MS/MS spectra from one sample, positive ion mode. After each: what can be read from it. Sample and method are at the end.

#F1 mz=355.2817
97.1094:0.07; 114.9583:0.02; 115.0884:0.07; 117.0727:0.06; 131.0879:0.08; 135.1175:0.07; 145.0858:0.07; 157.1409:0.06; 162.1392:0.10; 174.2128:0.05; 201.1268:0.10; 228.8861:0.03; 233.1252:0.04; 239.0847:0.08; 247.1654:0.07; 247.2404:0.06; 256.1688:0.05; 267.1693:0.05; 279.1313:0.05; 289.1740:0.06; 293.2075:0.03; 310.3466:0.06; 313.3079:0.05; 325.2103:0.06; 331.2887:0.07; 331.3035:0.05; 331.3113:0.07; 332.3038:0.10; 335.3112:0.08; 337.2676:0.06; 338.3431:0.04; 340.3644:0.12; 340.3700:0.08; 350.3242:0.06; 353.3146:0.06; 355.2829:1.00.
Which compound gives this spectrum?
Tentative composition C19H40NaO4+. Another ion of the same compound would help confirm this. Eluted at 425 s.

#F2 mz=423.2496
85.1045:0.04; 95.9374:0.04; 107.9968:0.04; 123.1167:0.04 C9H15+; 133.0869:0.04; 134.9844:0.05 C3H4O4P+; 147.0630:0.04; 149.1873:0.05; 152.9944:0.20 C3H6O5P+; 162.9789:0.27 C4H4O5P+; 163.9817:0.04; 180.9898:1.00 C4H6O6P+; 181.0271:0.04; 181.9946:0.09; 199.0016:0.19; 199.9999:0.04; 211.0777:0.05; 229.8282:0.04; 237.0542:0.24; 237.1243:0.04; 238.0566:0.04; 239.1561:0.05; 245.2250:0.04; 263.0486:0.05; 265.1227:0.04; 278.0792:0.04; 293.1157:0.16 C12H22O6P+ (C8H18O lost); 311.1275:0.16; 313.2724:0.08 C19H37O3+ (CH3O4P lost); 322.1770:0.04; 325.0666:0.05; 329.1799:0.04; 349.1831:0.10; 367.1883:0.24 C16H32O7P+ (C4H8 lost); 421.3311:0.04; 423.2551:0.31 precursor.
What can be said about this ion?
[M+H]+ of C20H39O7P, probably dibutyl 2-dibutoxyphosphorylbutanedioate, CCCCOC(=O)CC(C(=O)OCCCC)P(=O)(OCCCC)OCCCC. Eluted at 419 s.
Candidates for C20H39O7P [M+H]+, with the chance of each: dibutyl 2-dibutoxyphosphorylbutanedioate, CCCCOC(=O)CC(C(=O)OCCCC)P(=O)(OCCCC)OCCCC (0.73); none of these (0.27)

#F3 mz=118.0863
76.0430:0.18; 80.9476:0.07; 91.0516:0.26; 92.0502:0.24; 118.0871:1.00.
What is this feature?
Tentative composition C5H12NO2+. Eluted at 431 s.

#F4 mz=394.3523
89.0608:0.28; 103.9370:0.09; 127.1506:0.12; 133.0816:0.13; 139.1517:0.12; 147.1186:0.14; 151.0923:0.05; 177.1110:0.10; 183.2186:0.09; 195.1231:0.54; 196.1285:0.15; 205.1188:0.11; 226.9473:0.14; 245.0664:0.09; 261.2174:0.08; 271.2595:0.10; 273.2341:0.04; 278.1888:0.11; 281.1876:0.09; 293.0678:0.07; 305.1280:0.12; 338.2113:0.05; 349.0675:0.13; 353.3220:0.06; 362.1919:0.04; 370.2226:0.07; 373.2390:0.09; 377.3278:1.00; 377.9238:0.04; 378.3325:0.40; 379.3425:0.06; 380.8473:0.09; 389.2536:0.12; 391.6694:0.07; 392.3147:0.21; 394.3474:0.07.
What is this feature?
Tentative composition C21H48NO5+. Eluted at 423 s.

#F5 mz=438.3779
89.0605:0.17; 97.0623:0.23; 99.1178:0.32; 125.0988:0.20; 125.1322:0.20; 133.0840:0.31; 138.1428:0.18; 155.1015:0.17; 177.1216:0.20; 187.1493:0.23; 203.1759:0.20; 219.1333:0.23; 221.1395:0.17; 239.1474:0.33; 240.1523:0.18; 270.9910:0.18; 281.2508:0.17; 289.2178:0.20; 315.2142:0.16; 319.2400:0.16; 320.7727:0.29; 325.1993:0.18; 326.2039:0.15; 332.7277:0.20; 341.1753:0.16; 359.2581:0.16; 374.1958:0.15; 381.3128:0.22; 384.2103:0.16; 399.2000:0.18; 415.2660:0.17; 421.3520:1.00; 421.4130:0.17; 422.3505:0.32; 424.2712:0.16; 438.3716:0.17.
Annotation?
Losses from the precursor: NH3 to 421.3520. Low-mass fragments fit 125.1322 C9H17+. Eluted at 417 s.

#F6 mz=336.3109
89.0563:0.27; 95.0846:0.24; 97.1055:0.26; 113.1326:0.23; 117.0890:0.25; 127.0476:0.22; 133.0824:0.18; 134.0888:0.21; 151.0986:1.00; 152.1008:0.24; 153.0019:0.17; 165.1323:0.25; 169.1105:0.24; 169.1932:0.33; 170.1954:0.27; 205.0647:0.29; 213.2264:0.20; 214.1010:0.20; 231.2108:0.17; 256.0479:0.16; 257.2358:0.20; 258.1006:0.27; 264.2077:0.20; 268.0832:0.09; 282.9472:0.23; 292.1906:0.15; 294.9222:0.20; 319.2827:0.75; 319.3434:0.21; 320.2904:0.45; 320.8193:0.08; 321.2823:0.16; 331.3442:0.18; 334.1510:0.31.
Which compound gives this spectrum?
The ion is C18H42NO4+. This scan alone may not settle the call. Some main peaks are unassigned, so the spectrum may be mixed. Eluted at 416 s.

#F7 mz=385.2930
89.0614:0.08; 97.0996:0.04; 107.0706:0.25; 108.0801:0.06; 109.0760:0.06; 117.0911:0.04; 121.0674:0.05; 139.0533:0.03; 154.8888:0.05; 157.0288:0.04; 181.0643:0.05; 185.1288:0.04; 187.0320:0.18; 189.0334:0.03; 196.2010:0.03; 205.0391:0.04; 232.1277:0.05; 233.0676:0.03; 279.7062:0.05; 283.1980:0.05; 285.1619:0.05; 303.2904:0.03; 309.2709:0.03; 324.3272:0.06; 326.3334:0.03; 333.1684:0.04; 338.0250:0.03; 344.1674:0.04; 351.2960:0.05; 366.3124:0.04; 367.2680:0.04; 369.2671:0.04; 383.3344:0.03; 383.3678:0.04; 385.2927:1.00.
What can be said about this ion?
Tentative composition C20H42NaO5+. Another ion of the same compound would help confirm this. Eluted at 416 s.

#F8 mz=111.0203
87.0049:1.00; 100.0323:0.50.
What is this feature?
Tentative composition C2H8O3P+. This scan alone may not settle the call. Eluted at 436 s.

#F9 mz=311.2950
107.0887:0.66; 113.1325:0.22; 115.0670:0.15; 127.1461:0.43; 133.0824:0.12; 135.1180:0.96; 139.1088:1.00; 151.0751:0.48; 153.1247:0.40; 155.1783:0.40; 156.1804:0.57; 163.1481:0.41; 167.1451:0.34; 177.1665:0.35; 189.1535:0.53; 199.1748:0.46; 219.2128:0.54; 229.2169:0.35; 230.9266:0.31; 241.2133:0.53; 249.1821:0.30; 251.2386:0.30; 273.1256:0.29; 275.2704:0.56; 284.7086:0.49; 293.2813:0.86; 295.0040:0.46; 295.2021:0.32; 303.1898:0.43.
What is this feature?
Low-mass fragments fit 113.1325 C8H17+. Eluted at 434 s.

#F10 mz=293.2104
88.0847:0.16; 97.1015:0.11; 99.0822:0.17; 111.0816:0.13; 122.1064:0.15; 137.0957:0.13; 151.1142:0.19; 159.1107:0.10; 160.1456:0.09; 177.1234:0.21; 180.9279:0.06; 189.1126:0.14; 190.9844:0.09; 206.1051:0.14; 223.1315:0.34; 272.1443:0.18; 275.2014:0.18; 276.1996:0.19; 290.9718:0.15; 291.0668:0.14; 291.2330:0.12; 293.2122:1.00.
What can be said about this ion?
The ion is C18H29O3+. This scan alone may not settle the call. Eluted at 420 s.

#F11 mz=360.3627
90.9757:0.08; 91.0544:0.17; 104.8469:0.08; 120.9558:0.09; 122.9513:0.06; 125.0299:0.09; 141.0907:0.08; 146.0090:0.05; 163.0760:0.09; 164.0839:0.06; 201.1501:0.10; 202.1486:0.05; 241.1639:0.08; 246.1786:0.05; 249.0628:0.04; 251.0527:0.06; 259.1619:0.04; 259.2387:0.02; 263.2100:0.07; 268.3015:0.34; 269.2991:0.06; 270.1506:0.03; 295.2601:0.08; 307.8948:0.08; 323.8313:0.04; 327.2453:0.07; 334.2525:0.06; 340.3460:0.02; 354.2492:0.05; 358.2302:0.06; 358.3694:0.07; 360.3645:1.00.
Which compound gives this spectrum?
Tentative composition C25H46N+. Eluted at 434 s.

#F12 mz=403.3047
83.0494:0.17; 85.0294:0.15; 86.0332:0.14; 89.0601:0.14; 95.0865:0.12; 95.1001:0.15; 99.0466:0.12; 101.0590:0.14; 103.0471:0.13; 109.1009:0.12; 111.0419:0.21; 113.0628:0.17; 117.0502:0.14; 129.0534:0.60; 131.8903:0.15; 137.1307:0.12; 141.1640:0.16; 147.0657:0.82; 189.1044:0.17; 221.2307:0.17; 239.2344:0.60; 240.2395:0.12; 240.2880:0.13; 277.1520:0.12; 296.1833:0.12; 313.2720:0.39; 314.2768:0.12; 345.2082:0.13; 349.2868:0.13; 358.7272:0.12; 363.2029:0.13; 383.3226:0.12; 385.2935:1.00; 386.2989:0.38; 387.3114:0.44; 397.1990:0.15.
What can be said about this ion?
Tentative composition C22H43O6+. This scan alone may not settle the call. Eluted at 426 s.

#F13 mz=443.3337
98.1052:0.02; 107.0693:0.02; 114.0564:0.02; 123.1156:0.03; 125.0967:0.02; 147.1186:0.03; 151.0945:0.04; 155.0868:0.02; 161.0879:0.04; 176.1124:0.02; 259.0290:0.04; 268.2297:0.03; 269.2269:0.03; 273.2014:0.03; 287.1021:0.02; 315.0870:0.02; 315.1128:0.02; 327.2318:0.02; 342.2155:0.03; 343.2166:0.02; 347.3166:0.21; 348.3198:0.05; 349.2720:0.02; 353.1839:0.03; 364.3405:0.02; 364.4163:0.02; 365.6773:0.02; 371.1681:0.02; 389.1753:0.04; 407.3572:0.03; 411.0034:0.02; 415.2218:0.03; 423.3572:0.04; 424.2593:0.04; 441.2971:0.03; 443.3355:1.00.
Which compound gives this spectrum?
Tentative composition C23H48NaO6+. Another ion of the same compound would help confirm this. Eluted at 422 s.

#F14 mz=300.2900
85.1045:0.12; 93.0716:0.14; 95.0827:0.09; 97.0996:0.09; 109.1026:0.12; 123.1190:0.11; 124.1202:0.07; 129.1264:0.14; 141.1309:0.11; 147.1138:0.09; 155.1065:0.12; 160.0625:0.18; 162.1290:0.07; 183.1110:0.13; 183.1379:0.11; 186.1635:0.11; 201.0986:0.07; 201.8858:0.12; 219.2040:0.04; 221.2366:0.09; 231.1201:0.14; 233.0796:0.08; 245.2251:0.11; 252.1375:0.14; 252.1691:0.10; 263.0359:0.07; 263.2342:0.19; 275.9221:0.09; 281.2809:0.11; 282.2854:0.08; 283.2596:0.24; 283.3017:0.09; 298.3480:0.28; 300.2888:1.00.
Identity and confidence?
Tentative composition C18H38NO2+. Some main peaks are unassigned, so the spectrum may be mixed. Eluted at 420 s.

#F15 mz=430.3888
117.0222:0.07; 121.1044:0.09; 129.8276:0.08; 133.0834:0.08; 144.0769:0.09; 185.0881:0.08; 193.9850:0.10; 202.8671:0.07; 233.1857:0.07; 235.2454:0.08; 254.1426:0.09; 255.2118:0.08; 311.2933:1.00 C20H39O2+ (C5H13NO2 lost); 312.2993:0.26; 314.0893:0.07; 317.7570:0.09; 325.3319:0.07; 329.1829:0.09; 348.2729:0.07; 349.1787:0.07; 360.2157:0.11; 369.2973:0.07; 372.3061:0.08; 387.3339:0.09; 392.2596:0.09; 410.3504:0.08; 411.3699:0.09; 415.2092:0.07; 415.2498:0.07; 420.3004:0.07; 427.6972:0.08; 428.2852:0.11; 428.2964:0.10; 428.3808:0.09; 428.7956:0.10; 430.3875:0.68 precursor.
Identity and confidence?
Tentative composition C25H52NO4+. Eluted at 420 s.

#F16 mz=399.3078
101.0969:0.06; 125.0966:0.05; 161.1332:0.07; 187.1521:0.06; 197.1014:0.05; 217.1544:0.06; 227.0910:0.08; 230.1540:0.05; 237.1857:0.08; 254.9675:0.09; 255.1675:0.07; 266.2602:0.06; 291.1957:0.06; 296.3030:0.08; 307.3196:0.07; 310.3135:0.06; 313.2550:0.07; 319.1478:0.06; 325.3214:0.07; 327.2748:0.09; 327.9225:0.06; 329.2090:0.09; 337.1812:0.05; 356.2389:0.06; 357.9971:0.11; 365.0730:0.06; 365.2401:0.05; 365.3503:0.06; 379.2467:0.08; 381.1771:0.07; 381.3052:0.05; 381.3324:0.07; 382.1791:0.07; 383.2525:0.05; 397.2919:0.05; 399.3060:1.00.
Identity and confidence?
Tentative composition C21H44NaO5+. Another ion of the same compound would help confirm this. Eluted at 421 s.

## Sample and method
Source: Homo sapiens
Mass spectrometer: maXis
This injection: method: C18 reverse phase, ESI positive, maXis; clinical group: healthy; material: skin swab; extract: ethanol-water (1:1)
Title: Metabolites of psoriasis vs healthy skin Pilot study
